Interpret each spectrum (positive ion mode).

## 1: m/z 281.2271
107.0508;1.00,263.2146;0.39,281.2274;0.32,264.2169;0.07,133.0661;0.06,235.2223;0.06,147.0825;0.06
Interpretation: Likely formula C16H28N2O2 ([M+H]+, ion C16H29N2O2+). This scan alone may not settle the call. Estimated probability 0.88. Retention time: 251 s.

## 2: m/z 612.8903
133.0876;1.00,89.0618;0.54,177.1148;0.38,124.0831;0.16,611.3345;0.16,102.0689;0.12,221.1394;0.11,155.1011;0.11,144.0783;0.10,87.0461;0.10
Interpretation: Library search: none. No confident formula. Fragments with one fitting formula: 89.0618 C4H9O2+, 87.0461 C4H7O2+. Commonly read as 89.0618 (polyethylene glycol unit), though other structures fit. Retention time: 246 s.

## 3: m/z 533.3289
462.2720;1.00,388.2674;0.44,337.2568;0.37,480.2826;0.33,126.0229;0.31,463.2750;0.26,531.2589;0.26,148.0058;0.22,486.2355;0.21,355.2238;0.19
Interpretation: Main product ions: 480.2826 C26H42NO5S+, 462.2720 C26H40NO4S+, 126.0229 C2H8NO3S+. [M+NH4]+ of C26H45NO7S; a weak lead is Taurocholic acid, CC(CCC(=O)NCCS(=O)(=O)O)C1CCC2C3C(O)CC4CC(O)CCC4(C)C3CC(O)C12C or something close to it. Estimated probability 0.60. Retention time: 263 s.
Chance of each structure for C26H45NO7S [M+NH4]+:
CC(CCC(=O)NCCS(=O)(=O)O)C1CCC2C3(O)CCC4CC(O)CCC4(C)C3CC(O)C12C 10%
Taurocholic acid, CC(CCC(=O)NCCS(=O)(=O)O)C1CCC2C3C(O)CC4CC(O)CCC4(C)C3CC(O)C12C 8%
taurohyocholic acid, CC(CCC(=O)NCCS(=O)(=O)O)C1CCC2C3C(O)C(O)C4CC(O)CCC4(C)C3CCC12C 5%
other 77%

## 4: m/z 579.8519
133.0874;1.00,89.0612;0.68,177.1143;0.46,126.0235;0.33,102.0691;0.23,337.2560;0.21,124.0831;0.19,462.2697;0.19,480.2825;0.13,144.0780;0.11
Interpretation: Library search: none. No confident formula. Fragments with one fitting formula: 89.0612 C4H9O2+. Commonly read as 89.0612 (polyethylene glycol unit), though other structures fit. Retention time: 243 s.

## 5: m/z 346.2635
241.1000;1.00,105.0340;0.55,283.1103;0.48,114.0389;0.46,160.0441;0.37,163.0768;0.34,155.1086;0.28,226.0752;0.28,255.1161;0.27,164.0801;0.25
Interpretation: Tentative composition C18H36NO5+. This scan alone may not settle the call. Much of the strong signal is not assigned to this ion. Retention time: 248 s.

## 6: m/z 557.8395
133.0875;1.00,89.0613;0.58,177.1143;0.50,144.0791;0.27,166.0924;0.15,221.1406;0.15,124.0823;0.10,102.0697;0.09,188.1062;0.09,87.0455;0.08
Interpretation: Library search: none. No confident formula. Fragments with one fitting formula: 89.0613 C4H9O2+, 87.0455 C4H7O2+. Commonly read as 89.0613 (polyethylene glycol unit), though other structures fit. Retention time: 240 s.

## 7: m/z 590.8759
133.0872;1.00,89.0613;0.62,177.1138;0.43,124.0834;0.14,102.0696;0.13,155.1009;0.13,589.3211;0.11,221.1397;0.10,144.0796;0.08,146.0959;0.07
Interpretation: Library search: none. No confident formula. Fragments with one fitting formula: 89.0613 C4H9O2+. Commonly read as 89.0613 (polyethylene glycol unit), though other structures fit. Retention time: 244 s.

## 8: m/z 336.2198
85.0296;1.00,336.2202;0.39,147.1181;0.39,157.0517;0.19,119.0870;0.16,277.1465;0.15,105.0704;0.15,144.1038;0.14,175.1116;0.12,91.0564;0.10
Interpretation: Peaks explained: 277.1465 C16H21O4+, 157.0517 C7H9O4+, 147.1181 C11H15+, 119.0870 C9H11+, 105.0704 C8H9+, 85.0296 C4H5O2+. A weak lead: CAR 12:4, C19H29NO4, [M+H]+. Estimated probability 0.62. Retention time: 261 s.

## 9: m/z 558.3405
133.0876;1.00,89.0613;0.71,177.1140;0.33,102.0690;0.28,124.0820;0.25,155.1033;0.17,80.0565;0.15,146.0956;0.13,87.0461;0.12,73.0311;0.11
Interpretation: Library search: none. No confident formula. Fragments with one fitting formula: 89.0613 C4H9O2+, 87.0461 C4H7O2+. Commonly read as 89.0613 (polyethylene glycol unit), though other structures fit. Retention time: 241 s.

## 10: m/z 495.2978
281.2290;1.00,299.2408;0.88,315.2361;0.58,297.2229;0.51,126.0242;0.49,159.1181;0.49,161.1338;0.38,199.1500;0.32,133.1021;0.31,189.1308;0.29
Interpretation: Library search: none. No confident formula. Precursor loses C6H12O6 to 315.2361. Retention time: 256 s.

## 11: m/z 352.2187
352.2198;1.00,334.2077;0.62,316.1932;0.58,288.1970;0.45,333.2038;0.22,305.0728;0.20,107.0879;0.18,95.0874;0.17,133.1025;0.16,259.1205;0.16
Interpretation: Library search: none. No confident formula. Precursor loses H2O to 334.2077. Fragments with one fitting formula: 107.0879 C8H11+, 95.0874 C7H11+. Retention time: 261 s.

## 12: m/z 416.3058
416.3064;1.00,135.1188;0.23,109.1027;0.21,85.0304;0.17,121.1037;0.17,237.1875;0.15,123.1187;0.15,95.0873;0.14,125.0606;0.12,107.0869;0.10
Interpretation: Fragment formulas: 237.1875 C15H25O2+, 135.1188 C10H15+, 109.1027 C8H13+, 85.0304 C4H5O2+. Likely formula C22H41NO6 ([M+H]+, ion C22H42NO6+). Estimated probability 0.78. Retention time: 246 s.

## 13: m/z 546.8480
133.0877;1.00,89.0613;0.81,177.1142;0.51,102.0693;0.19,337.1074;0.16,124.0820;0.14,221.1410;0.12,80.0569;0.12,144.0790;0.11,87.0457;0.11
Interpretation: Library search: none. No confident formula. Fragments with one fitting formula: 89.0613 C4H9O2+, 87.0457 C4H7O2+. Commonly read as 89.0613 (polyethylene glycol unit), though other structures fit. Retention time: 241 s.

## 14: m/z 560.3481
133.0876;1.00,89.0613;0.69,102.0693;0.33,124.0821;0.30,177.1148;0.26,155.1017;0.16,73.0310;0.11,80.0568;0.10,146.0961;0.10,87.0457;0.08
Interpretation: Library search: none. No confident formula. Fragments with one fitting formula: 89.0613 C4H9O2+, 87.0457 C4H7O2+. Commonly read as 89.0613 (polyethylene glycol unit), though other structures fit. Retention time: 243 s.

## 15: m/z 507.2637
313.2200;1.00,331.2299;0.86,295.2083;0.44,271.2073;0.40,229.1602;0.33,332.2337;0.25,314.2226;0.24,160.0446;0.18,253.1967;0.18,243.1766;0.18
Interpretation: Likely formula C27H38O9 ([M+H]+, ion C27H39O9+). Class: Steroids and steroid derivatives. This scan alone may not settle the call. Estimated probability 0.86. Retention time: 264 s.
Chance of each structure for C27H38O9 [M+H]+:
11-Hydroxyprogesterone 11-glucuronide, CC(=O)C1CCC2C3CCC4=CC(=O)CCC4(C)C3C(OC3OC(C(=O)O)C(O)C(O)C3O)CC12C 43%
CC(=O)C1(OC2OC(C(=O)O)C(O)C(O)C2O)CCC2C3CCC4=CC(=O)CCC4(C)C3CCC21C (in silico) 3%
other 54%

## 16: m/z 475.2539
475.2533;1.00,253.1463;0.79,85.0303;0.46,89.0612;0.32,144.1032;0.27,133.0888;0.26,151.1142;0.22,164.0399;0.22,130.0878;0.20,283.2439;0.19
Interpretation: Likely formula C22H38N2O7S ([M+H]+, ion C22H39N2O7S+). This scan alone may not settle the call. Estimated probability 0.70. Retention time: 247 s.
Chance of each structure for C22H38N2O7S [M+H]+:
CCCCCC=CC(CC(=O)OC(CC(=O)[O-])C[N+](C)(C)C)SCC(NC(C)=O)C(=O)O (in silico) 11%
other 89%

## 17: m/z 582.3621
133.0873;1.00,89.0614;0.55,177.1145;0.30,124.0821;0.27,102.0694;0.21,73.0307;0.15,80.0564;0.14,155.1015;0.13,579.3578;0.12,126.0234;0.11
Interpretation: Tentative composition C38H48NO4+. This ion alone may not settle the call. Estimated probability 0.58. Retention time: 244 s.

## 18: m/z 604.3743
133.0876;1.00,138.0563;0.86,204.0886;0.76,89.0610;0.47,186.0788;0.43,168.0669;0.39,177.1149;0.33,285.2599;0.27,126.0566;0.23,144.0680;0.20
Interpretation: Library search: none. Tentative formulas, best first: C30H54NO11+, score 0.21. Fragments with one fitting formula: 89.0610 C4H9O2+. Commonly read as 89.0610 (polyethylene glycol unit), though other structures fit. Retention time: 246 s.

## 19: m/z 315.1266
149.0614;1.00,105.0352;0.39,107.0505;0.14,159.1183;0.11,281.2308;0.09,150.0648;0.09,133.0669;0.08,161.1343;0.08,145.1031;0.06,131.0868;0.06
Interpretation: Peaks explained: 149.0614 C9H9O2+, 107.0505 C7H7O+, 105.0352 C7H5O+. [M+H]+ of C18H18O5; a weak lead is Diethylene glycol dibenzoate, O=C(OCCOCCOC(=O)c1ccccc1)c1ccccc1 or something close to it. Estimated probability 0.63. Retention time: 250 s.
Chance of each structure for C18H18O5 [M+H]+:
Diethylene glycol dibenzoate, O=C(OCCOCCOC(=O)c1ccccc1)c1ccccc1 47%
other 53%

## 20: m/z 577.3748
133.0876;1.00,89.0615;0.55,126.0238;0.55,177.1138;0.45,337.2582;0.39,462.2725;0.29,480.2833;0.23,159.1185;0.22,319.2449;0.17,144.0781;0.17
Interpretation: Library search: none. No confident formula. Fragments with one fitting formula: 89.0615 C4H9O2+. Commonly read as 89.0615 (polyethylene glycol unit), though other structures fit. Retention time: 243 s.

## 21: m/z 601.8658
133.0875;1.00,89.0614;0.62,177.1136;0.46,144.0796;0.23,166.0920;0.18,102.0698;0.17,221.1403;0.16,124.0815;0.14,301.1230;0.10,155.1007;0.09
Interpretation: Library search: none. No confident formula. Fragments with one fitting formula: 89.0614 C4H9O2+. Commonly read as 89.0614 (polyethylene glycol unit), though other structures fit. Retention time: 245 s.

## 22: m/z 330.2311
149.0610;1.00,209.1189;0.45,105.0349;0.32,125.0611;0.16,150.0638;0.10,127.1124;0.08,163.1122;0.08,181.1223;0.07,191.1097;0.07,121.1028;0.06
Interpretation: Likely formula C17H28O5 ([M+NH4]+, ion C17H32NO5+). This scan alone may not settle the call. Estimated probability 0.76. Retention time: 260 s.

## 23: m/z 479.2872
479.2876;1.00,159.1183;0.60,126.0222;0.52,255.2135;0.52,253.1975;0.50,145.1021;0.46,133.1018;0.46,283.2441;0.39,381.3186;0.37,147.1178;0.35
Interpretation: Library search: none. No confident formula. Retention time: 265 s.

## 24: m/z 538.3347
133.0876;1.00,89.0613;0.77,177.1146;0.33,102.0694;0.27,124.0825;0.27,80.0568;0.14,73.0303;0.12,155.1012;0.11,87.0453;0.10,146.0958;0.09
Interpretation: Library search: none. No confident formula. Fragments with one fitting formula: 89.0613 C4H9O2+, 87.0453 C4H7O2+, 73.0303 C3H5O2+. Commonly read as 89.0613 (polyethylene glycol unit), though other structures fit. Retention time: 239 s.

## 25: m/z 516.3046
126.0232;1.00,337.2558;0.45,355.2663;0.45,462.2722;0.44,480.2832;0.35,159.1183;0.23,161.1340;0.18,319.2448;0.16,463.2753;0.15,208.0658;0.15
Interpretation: [M+H]+ of C26H45NO7S, probably taurohyocholic acid, CC(CCC(=O)NCCS(=O)(=O)O)C1CCC2C3C(O)C(O)C4CC(O)CCC4(C)C3CCC12C. Estimated probability 0.74. Retention time: 254 s.
Chance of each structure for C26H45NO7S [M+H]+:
taurohyocholic acid, CC(CCC(=O)NCCS(=O)(=O)O)C1CCC2C3C(O)C(O)C4CC(O)CCC4(C)C3CCC12C 74%
other 26%

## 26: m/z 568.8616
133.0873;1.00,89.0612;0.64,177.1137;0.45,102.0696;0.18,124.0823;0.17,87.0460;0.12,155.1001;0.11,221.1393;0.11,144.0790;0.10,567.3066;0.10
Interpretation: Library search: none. No confident formula. Fragments with one fitting formula: 89.0612 C4H9O2+, 87.0460 C4H7O2+. Commonly read as 89.0612 (polyethylene glycol unit), though other structures fit. Retention time: 242 s.

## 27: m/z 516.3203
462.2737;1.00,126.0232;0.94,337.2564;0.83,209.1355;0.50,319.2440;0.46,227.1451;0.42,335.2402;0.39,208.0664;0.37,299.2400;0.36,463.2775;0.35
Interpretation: Tentative composition C26H46NO9+. This scan alone may not settle the call. Estimated probability 0.69. Retention time: 240 s.

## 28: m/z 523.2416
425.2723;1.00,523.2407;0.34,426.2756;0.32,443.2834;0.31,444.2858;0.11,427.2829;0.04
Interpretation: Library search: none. Tentative formulas, best first: C27H41O6P2+, score 0.15. Retention time: 265 s.

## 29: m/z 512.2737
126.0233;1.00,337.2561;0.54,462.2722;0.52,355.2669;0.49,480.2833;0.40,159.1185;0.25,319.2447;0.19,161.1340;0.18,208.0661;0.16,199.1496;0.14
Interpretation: Ion formula C26H42NO7S+; adduct and structure open. This scan alone may not settle the call. Estimated probability 0.97. Retention time: 253 s.

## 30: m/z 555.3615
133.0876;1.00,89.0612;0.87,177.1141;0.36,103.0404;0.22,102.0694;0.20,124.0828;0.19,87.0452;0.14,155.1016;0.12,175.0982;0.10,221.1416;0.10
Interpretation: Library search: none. No confident formula. Fragments with one fitting formula: 89.0612 C4H9O2+, 87.0452 C4H7O2+. Commonly read as 89.0612 (polyethylene glycol unit), though other structures fit. Retention time: 241 s.

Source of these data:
Sample origin: Homo sapiens
Instrument: maXis
Preparation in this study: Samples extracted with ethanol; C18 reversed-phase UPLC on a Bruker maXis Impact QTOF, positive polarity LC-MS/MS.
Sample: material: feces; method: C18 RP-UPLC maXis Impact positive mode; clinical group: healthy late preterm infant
